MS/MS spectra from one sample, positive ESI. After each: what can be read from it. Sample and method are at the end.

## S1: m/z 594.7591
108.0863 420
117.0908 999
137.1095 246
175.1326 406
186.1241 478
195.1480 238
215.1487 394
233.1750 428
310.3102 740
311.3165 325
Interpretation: Low-mass fragments fit 117.0908 C6H13O2+. No formula scored well. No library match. Eluted at 9.3 min.

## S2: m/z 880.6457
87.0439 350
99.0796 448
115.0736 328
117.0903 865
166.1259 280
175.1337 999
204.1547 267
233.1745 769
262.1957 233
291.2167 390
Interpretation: Low-mass fragments fit 87.0439 C4H7O2+. No formula scored well. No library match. Eluted at 9.3 min.

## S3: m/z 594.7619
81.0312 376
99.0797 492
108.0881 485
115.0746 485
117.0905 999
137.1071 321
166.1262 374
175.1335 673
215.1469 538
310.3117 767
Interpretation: Low-mass fragments fit 137.1071 C8H13N2+. No formula scored well. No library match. Eluted at 9.3 min.

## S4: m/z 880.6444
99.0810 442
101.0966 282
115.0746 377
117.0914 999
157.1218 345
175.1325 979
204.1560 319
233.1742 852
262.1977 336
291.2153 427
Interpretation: Low-mass fragments fit 117.0914 C6H13O2+, 101.0966 C6H13O+, 99.0810 C6H11O+. No formula scored well. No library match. Eluted at 9.3 min.

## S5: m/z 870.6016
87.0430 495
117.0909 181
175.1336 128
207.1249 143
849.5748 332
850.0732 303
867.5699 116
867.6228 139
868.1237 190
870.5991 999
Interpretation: Low-mass fragments fit 117.0909 C6H13O2+. No formula scored well. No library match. Eluted at 9.3 min.

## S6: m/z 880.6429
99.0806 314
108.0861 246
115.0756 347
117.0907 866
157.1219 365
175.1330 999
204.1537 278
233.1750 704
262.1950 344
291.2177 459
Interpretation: Low-mass fragments fit 115.0756 C6H11O2+, 99.0806 C6H11O+. No formula scored well. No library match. Eluted at 9.3 min.

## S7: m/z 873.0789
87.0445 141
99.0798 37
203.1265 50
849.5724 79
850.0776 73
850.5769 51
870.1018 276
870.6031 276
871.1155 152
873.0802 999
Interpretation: Low-mass fragments fit 87.0445 C4H7O2+. No formula scored well. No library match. Eluted at 9.4 min.

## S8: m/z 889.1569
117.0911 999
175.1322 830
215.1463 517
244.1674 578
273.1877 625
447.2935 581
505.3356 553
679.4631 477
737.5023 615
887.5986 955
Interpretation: Low-mass fragments fit 117.0911 C6H13O2+. No formula scored well. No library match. Eluted at 9.4 min.

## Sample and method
Sample origin: Homo sapiens
MS platform: maXis
Preparation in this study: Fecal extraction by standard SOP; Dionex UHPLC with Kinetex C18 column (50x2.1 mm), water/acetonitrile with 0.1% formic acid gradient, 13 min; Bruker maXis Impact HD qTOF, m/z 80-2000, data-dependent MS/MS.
Material: feces
Data set: Danone fermentation study
